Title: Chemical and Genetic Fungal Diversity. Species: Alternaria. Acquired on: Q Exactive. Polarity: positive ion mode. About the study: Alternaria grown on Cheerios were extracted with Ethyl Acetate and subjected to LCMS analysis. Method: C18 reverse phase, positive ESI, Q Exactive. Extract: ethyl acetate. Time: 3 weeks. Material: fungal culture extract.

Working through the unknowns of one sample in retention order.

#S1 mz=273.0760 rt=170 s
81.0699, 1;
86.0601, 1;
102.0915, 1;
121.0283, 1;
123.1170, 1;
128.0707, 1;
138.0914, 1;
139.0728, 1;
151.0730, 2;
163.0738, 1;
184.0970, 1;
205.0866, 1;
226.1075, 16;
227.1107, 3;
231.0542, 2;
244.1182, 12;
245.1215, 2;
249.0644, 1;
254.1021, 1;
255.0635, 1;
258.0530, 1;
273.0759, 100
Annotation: Ion formula probably C15H13O5+. This scan alone may not settle the call.

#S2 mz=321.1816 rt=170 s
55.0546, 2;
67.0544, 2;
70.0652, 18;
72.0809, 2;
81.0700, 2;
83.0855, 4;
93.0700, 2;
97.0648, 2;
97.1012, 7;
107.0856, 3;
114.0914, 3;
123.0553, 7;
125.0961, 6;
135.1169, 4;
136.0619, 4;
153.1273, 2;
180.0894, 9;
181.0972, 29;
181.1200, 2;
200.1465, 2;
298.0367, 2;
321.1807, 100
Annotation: Ion formula probably C17H25N2O4+. This spectrum alone may not be enough to confirm it.
Annotated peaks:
- 55.0546: C4H7+
- 67.0544: C5H7+
- 70.0652: C4H8N+
- 72.0809: C4H10N+
- 81.0700: C6H9+
- 83.0855: C6H11+
- 93.0700: C7H9+
- 97.0648: C6H9O+
- 97.1012: C7H13+
- 107.0856: C8H11+
- 114.0914: C6H12NO+
- 123.0553: C6H7N2O+ (loss of C11H18O3)
- 125.0961: C8H13O+ (loss of C9H12N2O3)
- 135.1169: C10H15+ (loss of C7H10N2O4)
- 153.1273: C10H17O+ (loss of C7H8N2O3)
- 180.0894: C9H12N2O2+•
- 181.0972: C9H13N2O2+ (loss of C8H12O2)
- 321.1807: C17H25N2O4+ precursor

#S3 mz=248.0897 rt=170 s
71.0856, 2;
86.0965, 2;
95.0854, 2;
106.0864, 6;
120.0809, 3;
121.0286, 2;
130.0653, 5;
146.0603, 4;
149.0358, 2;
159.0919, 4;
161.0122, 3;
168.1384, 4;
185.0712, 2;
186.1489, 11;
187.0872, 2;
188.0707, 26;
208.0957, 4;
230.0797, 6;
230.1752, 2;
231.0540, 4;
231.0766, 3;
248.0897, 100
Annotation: C11H15NNaO4+; most likely C11H15NO4 as [M+Na]+. No structure assigned.
Annotated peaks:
- 71.0856: C5H11+ (loss of C6H4NNaO4)
- 86.0965: C5H12N+ (loss of C6H3NaO4)
- 95.0854: C7H11+ (loss of C4H4NNaO4)
- 106.0864: C4H12NO2+ (loss of C7H3NaO2)
- 120.0809: C8H10N+ (loss of C3H5NaO4)
- 121.0286: C7H5O2+ (loss of C4H10NNaO2)
- 130.0653: C9H8N+ (loss of C2H7NaO4)
- 146.0603: C9H8NO+ (loss of C2H7NaO3)
- 188.0707: C11H10NO2+ (loss of H5NaO2)
- 230.0797: C11H13NNaO3+ (loss of H2O)
- 248.0897: C11H15NNaO4+ precursor

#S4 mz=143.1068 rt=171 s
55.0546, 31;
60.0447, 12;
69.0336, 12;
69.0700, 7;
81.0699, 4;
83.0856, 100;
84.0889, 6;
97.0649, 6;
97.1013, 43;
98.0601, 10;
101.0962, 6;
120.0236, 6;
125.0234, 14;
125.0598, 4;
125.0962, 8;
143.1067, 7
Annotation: C8H15O2+; most likely C8H14O2 as [M+H]+. No structure assigned.
Chance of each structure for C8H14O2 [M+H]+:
- 0.07 gamma-Octanolactone, CCCCC1CCC(=O)O1
- 0.06 CCCC1CCCC(=O)O1
- 0.04 6-ethyl-4-methyloxan-2-one, CCC1CC(C)CC(=O)O1
- 0.03 5-butan-2-yloxolan-2-one, CCC(C)C1CCC(=O)O1
- 0.80 other
Annotated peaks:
- 55.0546: C4H7+ (loss of C4H8O2)
- 69.0336: C4H5O+ (loss of C4H10O)
- 69.0700: C5H9+ (loss of C3H6O2)
- 81.0699: C6H9+ (loss of C2H6O2)
- 83.0856: C6H11+ (loss of C2H4O2)
- 97.0649: C6H9O+ (loss of C2H6O)
- 97.1013: C7H13+ (loss of CH2O2)
- 101.0962: C6H13O+ (loss of C2H2O)
- 125.0962: C8H13O+ (loss of H2O)
- 143.1067: C8H15O2+ precursor

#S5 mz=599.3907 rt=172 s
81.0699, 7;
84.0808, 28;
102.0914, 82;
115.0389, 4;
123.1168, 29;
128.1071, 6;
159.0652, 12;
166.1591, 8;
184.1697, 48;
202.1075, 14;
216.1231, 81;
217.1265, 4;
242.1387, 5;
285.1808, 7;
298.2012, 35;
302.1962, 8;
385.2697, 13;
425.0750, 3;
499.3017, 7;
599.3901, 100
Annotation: Formula candidates: C31H55N2O9+ (score 0.60, explains 95%). Assuming C31H55N2O9+: assigned ions: 499.3017 C25H43N2O8+, 385.2697 C20H37N2O5+, 302.1962 C15H28NO5+, 298.2012 C16H28NO4+, 285.1808 C14H25N2O4+, 242.1387 C12H20NO4+, 216.1231 C10H18NO4+, 202.1075 C9H16NO4+, 184.1697 C11H22NO+, 166.1591 C11H20N+, 159.0652 C7H11O4+, 128.1071 C7H14NO+, 115.0389 C5H7O3+, 102.0914 C5H12NO+, 84.0808 C5H10N+, 81.0699 C6H9+. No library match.

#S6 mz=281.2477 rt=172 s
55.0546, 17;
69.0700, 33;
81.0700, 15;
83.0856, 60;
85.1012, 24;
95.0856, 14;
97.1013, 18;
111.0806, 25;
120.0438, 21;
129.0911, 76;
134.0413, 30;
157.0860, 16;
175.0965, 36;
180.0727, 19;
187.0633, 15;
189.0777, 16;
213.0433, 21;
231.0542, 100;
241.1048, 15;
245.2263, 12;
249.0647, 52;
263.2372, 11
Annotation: Composition C18H33O2+; not identified further.

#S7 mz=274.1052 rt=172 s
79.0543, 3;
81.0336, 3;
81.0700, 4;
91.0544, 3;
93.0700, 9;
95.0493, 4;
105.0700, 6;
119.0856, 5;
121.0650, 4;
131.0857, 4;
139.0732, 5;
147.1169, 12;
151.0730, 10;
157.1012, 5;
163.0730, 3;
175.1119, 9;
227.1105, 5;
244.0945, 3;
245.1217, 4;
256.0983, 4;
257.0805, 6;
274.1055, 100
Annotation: C13H17NNaO4+; most likely C13H17NO4 as [M+Na]+. No structure assigned.
Annotated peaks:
- 79.0543: C6H7+ (loss of C7H10NNaO4)
- 81.0336: C5H5O+ (loss of C8H12NNaO3)
- 81.0700: C6H9+ (loss of C7H8NNaO4)
- 91.0544: C7H7+ (loss of C6H10NNaO4)
- 93.0700: C7H9+ (loss of C6H8NNaO4)
- 95.0493: C6H7O+ (loss of C7H10NNaO3)
- 105.0700: C8H9+ (loss of C5H8NNaO4)
- 119.0856: C9H11+ (loss of C4H6NNaO4)
- 121.0650: C8H9O+ (loss of C5H8NNaO3)
- 131.0857: C10H11+ (loss of C3H6NNaO4)
- 139.0732: C6H12NaO2+ (loss of C7H5NO2)
- 147.1169: C11H15+ (loss of C2H2NNaO4)
- 151.0730: C7H12NaO2+ (loss of C6H5NO2)
- 157.1012: C12H13+ (loss of CH4NNaO4)
- 163.0730: C8H12NaO2+ (loss of C5H5NO2)
- 175.1119: C12H15O+ (loss of CH2NNaO3)
- 244.0945: C12H15NNaO3+ (loss of CH2O)
- 274.1055: C13H17NNaO4+ precursor

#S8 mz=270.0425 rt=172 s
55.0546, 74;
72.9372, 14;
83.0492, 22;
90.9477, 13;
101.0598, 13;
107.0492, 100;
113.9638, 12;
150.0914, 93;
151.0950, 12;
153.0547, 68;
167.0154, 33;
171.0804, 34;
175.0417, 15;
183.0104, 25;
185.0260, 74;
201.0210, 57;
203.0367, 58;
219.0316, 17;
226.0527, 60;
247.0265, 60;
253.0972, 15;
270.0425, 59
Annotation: Losses from the precursor: CO2 to 226.0527. By mass alone: 153.0547 C8H9O3+, 150.0914 C9H12NO+, 107.0492 C7H7O+, 101.0598 C5H9O2+, 83.0492 C5H7O+, 55.0546 C4H7+. Formula candidates: C11H12NO5S+ (score 0.20, explains 58%). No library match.

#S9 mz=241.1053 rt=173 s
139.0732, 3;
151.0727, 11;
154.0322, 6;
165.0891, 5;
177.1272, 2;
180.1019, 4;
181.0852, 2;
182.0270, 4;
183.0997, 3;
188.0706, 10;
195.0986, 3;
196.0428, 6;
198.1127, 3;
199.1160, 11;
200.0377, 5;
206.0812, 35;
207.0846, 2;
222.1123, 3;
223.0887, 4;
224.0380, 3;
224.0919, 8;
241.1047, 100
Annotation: Ion formula probably C10H18NaO5+. This ion alone may not settle the call.

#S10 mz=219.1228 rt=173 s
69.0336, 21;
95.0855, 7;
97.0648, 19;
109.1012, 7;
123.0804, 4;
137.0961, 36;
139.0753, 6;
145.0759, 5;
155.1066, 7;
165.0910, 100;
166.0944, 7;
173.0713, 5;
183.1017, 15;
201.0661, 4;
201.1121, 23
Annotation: [M+H]+ of C10H18O5; a weak lead is Hydroxysebacic acid, O=C(O)CCCCCCC(O)CC(=O)O or something close to it.
Annotated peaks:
- 69.0336: C4H5O+ (loss of C6H14O4)
- 95.0855: C7H11+ (loss of C3H8O5)
- 97.0648: C6H9O+ (loss of C4H10O4)
- 109.1012: C8H13+ (loss of C2H6O5)
- 123.0804: C8H11O+ (loss of C2H8O4)
- 137.0961: C9H13O+ (loss of CH6O4)
- 139.0753: C8H11O2+ (loss of C2H8O3)
- 155.1066: C9H15O2+ (loss of CH2O2 + H2O)
- 165.0910: C10H13O2+ (loss of 3 H2O)
- 183.1017: C10H15O3+ (loss of 2 H2O)
- 201.1121: C10H17O4+ (loss of H2O)

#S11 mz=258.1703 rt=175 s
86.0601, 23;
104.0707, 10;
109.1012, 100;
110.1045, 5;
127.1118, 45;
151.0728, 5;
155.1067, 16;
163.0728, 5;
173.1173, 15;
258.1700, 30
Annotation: Ion formula probably C13H24NO4+.
Annotated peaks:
- 109.1012: C8H13+ (loss of C5H11NO4)
- 127.1118: C8H15O+ (loss of C5H9NO3)
- 155.1067: C9H15O2+ (loss of C4H9NO2)
- 173.1173: C9H17O3+ (loss of C4H7NO)
- 258.1700: C13H24NO4+ precursor

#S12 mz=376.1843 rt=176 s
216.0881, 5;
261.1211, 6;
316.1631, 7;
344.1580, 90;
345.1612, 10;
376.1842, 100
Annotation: Ion formula probably C17H27N3NaO5+.
Annotated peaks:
- 261.1211: C12H18N2NaO3+ (loss of C5H9NO2)
- 316.1631: C15H23N3NaO3+ (loss of C2H4O2)
- 344.1580: C16H23N3NaO4+ (loss of CH4O)
- 376.1842: C17H27N3NaO5+ precursor

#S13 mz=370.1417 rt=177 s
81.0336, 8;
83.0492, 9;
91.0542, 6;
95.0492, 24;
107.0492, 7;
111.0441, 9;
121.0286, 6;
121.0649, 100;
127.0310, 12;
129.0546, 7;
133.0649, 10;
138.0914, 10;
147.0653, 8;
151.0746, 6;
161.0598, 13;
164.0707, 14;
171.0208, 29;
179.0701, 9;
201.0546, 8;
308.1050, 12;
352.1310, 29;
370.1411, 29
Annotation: Ion formula probably C18H25ClNO5+.
Annotated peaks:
- 81.0336: C5H5O+
- 83.0492: C5H7O+
- 91.0542: C7H7+
- 95.0492: C6H7O+
- 107.0492: C7H7O+
- 111.0441: C6H7O2+
- 121.0286: C7H5O2+
- 121.0649: C8H9O+
- 127.0310: C7H8Cl+
- 129.0546: C6H9O3+
- 133.0649: C9H9O+
- 138.0914: C8H12NO+
- 147.0653: C6H11O4+
- 151.0746: C9H11O2+
- 161.0598: C10H9O2+
- 164.0707: C9H10NO2+
- 171.0208: C8H8ClO2+ (loss of C10H17NO3)
- 179.0701: C10H11O3+ (loss of C8H14ClNO2)
- 201.0546: C12H9O3+ (loss of C6H16ClNO2)
- 308.1050: C16H19ClNO3+ (loss of C2H6O2)
- 352.1310: C18H23ClNO4+ (loss of H2O)
- 370.1411: C18H25ClNO5+ precursor

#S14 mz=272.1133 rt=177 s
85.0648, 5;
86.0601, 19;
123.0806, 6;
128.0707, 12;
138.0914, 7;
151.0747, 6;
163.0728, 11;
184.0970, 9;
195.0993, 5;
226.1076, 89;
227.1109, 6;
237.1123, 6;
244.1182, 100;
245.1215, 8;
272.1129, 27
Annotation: Ion formula probably C12H18NO6+. This scan alone may not settle the call.
Annotated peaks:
- 85.0648: C5H9O+ (loss of C7H9NO5)
- 86.0601: C4H8NO+ (loss of C8H10O5)
- 123.0806: C8H11O+ (loss of C4H7NO5)
- 128.0707: C6H10NO2+ (loss of C6H8O4)
- 138.0914: C8H12NO+ (loss of C4H6O5)
- 151.0747: C9H11O2+ (loss of C3H7NO4)
- 184.0970: C9H14NO3+ (loss of C3H4O3)
- 226.1076: C11H16NO4+ (loss of CH2O2)
- 244.1182: C11H18NO5+ (loss of CO)
- 272.1129: C12H18NO6+ precursor

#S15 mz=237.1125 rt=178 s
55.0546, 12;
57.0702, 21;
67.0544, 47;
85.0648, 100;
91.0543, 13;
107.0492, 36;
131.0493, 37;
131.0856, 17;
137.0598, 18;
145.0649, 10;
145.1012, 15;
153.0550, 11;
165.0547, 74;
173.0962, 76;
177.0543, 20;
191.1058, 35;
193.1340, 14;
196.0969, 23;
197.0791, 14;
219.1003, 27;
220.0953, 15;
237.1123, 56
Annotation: C13H17O4+; most likely C13H16O4 as [M+H]+. No structure assigned.
Chance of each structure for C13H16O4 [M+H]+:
- 0.14 2-[4-[(E)-4-hydroxy-3-methylbut-2-enoxy]phenyl]acetic acid, CC(=CCOc1ccc(CC(=O)O)cc1)CO
- 0.07 {4-[(2-Hydroxy-3-methyl-3-buten-1-yl)oxy]phenyl}acetic acid, C=C(C)C(O)COc1ccc(CC(=O)O)cc1
- 0.79 other
Annotated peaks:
- 55.0546: C4H7+ (loss of C9H10O4)
- 57.0702: C4H9+ (loss of C9H8O4)
- 67.0544: C5H7+ (loss of C8H10O4)
- 85.0648: C5H9O+ (loss of C8H8O3)
- 91.0543: C7H7+ (loss of C6H10O4)
- 107.0492: C7H7O+ (loss of C6H10O3)
- 131.0493: C9H7O+ (loss of C4H10O3)
- 131.0856: C10H11+ (loss of C3H6O4)
- 137.0598: C8H9O2+ (loss of C5H8O2)
- 145.0649: C10H9O+ (loss of C3H8O3)
- 145.1012: C11H13+ (loss of C2H4O4)
- 153.0550: C8H9O3+ (loss of C5H8O)
- 165.0547: C9H9O3+ (loss of C4H8O)
- 173.0962: C12H13O+ (loss of CH2O2 + H2O)
- 177.0543: C10H9O3+ (loss of C3H8O)
- 191.1058: C12H15O2+ (loss of CH2O2)
- 237.1123: C13H17O4+ precursor

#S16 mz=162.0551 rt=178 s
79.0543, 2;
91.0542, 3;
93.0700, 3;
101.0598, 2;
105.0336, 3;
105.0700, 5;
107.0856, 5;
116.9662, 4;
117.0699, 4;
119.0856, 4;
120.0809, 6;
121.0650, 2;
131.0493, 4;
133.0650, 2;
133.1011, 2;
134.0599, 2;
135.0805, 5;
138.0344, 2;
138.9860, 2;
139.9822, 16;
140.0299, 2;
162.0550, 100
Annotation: Ion formula probably C9H8NO2+. This scan alone may not settle the call.

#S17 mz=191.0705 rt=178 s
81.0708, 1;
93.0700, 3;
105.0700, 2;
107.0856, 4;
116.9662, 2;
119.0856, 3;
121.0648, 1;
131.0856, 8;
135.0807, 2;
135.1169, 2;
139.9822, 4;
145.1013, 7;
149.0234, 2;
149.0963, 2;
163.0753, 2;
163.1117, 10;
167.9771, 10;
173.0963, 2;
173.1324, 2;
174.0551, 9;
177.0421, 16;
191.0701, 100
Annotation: Composition C11H11O3+; not identified further. This scan alone may not settle the call.

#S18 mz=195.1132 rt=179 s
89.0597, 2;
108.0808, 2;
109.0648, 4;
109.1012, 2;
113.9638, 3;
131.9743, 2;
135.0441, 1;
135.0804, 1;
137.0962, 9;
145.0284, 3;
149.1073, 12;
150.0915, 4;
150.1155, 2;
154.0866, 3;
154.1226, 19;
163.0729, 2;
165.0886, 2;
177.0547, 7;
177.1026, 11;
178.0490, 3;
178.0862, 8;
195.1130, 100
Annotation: Ion formula probably C10H15N2O2+.
Annotated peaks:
- 108.0808: C7H10N+ (loss of C3H5NO2)
- 109.0648: C7H9O+ (loss of C3H6N2O)
- 109.1012: C8H13+ (loss of C2H2N2O2)
- 135.0441: C8H7O2+ (loss of C2H8N2)
- 135.0804: C9H11O+ (loss of CH4N2O)
- 137.0962: C9H13O+ (loss of CH2N2O)
- 149.1073: C9H13N2+ (loss of CH2O2)
- 150.0915: C9H12NO+ (loss of CH3NO)
- 154.0866: C8H12NO2+ (loss of C2H3N)
- 177.1026: C10H13N2O+ (loss of H2O)
- 178.0862: C10H12NO2+ (loss of NH3)
- 195.1130: C10H15N2O2+ precursor

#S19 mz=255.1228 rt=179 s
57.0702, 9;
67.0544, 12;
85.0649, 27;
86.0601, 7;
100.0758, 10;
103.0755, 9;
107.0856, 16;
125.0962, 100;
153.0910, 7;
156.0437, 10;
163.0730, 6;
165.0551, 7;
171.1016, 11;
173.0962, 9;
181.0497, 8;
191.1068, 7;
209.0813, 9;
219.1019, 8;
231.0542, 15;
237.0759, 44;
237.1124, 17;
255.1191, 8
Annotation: Ion formula probably C13H19O5+.
Annotated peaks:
- 57.0702: C4H9+ (loss of C9H10O5)
- 67.0544: C5H7+ (loss of C8H12O5)
- 85.0649: C5H9O+ (loss of C8H10O4)
- 103.0755: C5H11O2+ (loss of C8H8O3)
- 107.0856: C8H11+ (loss of C5H8O5)
- 125.0962: C8H13O+ (loss of C5H6O4)
- 153.0910: C9H13O2+ (loss of C4H6O3)
- 165.0551: C9H9O3+ (loss of C4H10O2)
- 171.1016: C9H15O3+ (loss of C4H4O2)
- 173.0962: C12H13O+ (loss of CH6O4)
- 181.0497: C9H9O4+ (loss of C4H10O)
- 191.1068: C12H15O2+ (loss of CH2O2 + H2O)
- 209.0813: C11H13O4+ (loss of C2H6O)
- 219.1019: C13H15O3+ (loss of 2 H2O)
- 237.1124: C13H17O4+ (loss of H2O)

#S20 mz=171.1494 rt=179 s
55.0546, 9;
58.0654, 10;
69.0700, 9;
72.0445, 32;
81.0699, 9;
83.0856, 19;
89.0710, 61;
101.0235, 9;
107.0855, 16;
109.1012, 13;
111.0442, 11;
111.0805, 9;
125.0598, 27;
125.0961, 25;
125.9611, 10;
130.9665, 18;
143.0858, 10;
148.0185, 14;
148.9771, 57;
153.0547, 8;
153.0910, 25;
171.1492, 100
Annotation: [M+H]+ of C9H18N2O; a weak lead is 3-Cyclohexyl-1,1-dimethylurea, CN(C)C(=O)NC1CCCCC1 or something close to it.
Chance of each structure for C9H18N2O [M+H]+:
- 0.47 3-Cyclohexyl-1,1-dimethylurea, CN(C)C(=O)NC1CCCCC1
- 0.53 other
Annotated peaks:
- 55.0546: C4H7+ (loss of C5H12N2O)
- 58.0654: C3H8N+ (loss of C6H11NO)
- 69.0700: C5H9+ (loss of C4H10N2O)
- 72.0445: C3H6NO+ (loss of C6H13N)
- 81.0699: C6H9+ (loss of C3H10N2O)
- 83.0856: C6H11+ (loss of C3H8N2O)
- 89.0710: C3H9N2O+ (loss of C6H10)
- 107.0855: C8H11+ (loss of CH8N2O)
- 109.1012: C8H13+ (loss of CH6N2O)
- 111.0805: C7H11O+ (loss of C2H8N2)
- 125.0961: C8H13O+ (loss of CH6N2)
- 171.1492: C9H19N2O+ precursor

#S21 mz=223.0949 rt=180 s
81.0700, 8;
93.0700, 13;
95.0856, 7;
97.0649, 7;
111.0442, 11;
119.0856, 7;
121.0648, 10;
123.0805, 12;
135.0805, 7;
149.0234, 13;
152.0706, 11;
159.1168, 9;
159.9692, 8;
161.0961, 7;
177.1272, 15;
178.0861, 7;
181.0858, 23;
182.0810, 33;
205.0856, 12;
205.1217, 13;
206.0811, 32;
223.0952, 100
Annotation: Ion formula probably C10H16NaO4+. This scan alone may not settle the call.

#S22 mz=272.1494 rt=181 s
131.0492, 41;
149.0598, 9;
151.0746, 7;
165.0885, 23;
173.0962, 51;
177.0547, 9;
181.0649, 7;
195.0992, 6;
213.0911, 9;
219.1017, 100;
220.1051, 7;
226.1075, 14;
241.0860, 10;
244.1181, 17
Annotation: C13H22NO5+; most likely C13H18O5 as [M+NH4]+. No structure assigned.
Chance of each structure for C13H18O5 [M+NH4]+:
- 0.19 Stachyline E, CC(C)(O)C(O)COc1ccc(CC(=O)O)cc1
- 0.81 other
Annotated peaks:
- 131.0492: C9H7O+ (loss of C4H15NO4)
- 149.0598: C9H9O2+ (loss of C4H13NO3)
- 151.0746: C9H11O2+ (loss of C4H11NO3)
- 173.0962: C12H13O+ (loss of CH9NO4)
- 177.0547: C10H9O3+ (loss of C3H13NO2)
- 219.1017: C13H15O3+ (loss of 2 H2O + NH3)
- 226.1075: C11H16NO4+ (loss of C2H6O)
- 244.1181: C11H18NO5+ (loss of C2H4)
